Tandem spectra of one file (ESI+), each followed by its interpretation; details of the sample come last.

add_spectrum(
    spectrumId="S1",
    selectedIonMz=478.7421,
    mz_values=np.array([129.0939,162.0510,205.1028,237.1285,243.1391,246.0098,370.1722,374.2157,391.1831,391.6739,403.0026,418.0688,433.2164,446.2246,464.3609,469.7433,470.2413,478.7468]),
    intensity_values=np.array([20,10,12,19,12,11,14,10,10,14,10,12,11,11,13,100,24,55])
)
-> Formula: undetermined. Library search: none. Retention 2.9 min.

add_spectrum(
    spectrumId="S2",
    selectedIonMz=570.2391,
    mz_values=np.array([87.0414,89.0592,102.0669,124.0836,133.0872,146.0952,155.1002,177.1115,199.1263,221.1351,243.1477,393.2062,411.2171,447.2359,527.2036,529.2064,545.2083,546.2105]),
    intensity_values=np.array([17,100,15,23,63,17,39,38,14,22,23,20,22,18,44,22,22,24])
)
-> By mass alone: 89.0592 C4H9O2+. Possible markers: 89.0592 (polyethylene glycol unit). Formula: undetermined. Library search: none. Retention 4.0 min.

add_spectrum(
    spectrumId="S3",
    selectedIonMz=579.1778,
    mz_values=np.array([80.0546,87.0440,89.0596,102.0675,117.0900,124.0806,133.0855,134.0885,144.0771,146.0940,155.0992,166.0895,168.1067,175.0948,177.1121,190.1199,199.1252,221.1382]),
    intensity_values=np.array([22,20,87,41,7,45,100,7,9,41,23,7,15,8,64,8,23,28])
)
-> By mass alone: 89.0596 C4H9O2+, 87.0440 C4H7O2+. Possible markers: 89.0596 (polyethylene glycol unit). Formula: undetermined. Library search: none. Retention 4.3 min.

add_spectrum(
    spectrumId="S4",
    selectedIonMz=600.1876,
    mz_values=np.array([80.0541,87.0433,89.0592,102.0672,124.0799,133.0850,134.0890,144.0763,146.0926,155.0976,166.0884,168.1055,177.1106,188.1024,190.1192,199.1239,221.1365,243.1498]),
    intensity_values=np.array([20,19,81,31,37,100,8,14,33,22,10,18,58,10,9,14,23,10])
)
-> By mass alone: 89.0592 C4H9O2+, 87.0433 C4H7O2+. Possible markers: 89.0592 (polyethylene glycol unit). Formula: undetermined. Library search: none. Retention 4.3 min.

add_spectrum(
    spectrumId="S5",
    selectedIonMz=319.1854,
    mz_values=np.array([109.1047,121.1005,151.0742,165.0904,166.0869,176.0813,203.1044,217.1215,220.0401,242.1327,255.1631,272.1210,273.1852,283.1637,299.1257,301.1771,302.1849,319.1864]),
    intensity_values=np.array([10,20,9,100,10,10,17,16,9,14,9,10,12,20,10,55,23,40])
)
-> Losses from the precursor: 2 H2O to 283.1637. Formula candidates: C14H27N2O6+ (score 0.63, explains 50%). If right, neutral C14H26N2O6, [M+H]+. If C14H27N2O6+: peaks explained: 301.1771 C14H25N2O5+, 283.1637 C14H23N2O4+, 166.0869 C9H12NO2+, 165.0904 C10H13O2+, 151.0742 C9H11O2+, 121.1005 C9H13+. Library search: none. Retention 4.5 min.

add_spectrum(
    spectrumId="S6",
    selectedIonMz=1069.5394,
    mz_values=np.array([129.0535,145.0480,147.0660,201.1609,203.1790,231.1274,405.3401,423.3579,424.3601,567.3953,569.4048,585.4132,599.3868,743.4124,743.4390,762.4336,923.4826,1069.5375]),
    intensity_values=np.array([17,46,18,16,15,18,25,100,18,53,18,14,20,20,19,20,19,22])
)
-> Losses from the precursor: C6H10O4 to 923.4826. Formula: undetermined. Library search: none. Retention 4.9 min.

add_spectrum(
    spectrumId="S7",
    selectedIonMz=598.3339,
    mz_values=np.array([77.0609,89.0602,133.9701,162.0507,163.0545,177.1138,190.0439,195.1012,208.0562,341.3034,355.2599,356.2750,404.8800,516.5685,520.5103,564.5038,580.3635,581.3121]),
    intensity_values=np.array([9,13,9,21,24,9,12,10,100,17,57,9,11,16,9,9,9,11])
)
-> By mass alone: 89.0602 C4H9O2+, 77.0609 C3H9O2+. Formula: undetermined. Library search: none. Retention 5.1 min.

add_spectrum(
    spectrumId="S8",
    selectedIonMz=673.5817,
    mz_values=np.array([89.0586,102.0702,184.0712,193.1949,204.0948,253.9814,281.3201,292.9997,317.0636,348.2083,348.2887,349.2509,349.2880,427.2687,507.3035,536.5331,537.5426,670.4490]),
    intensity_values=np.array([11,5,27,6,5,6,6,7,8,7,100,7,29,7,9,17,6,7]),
    assignment=["","","","C14H25+","","","C20H41+","","","","","","","","","","C39H69+",""]
)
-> Best ion formula, uncertain: C40H78N2NaO4+. A better scan would help confirm this. (p = 0.84). Retention 6.8 min.

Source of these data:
Sample origin: Homo sapiens
Mass spectrometer: impact
Extract: ethanol-water (9:1)
Clinical group: healthy
Material: feces
Method: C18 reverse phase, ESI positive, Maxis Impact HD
Time: day 18
Title: Malawi Legume Study
Tags: Stool, metabolomics
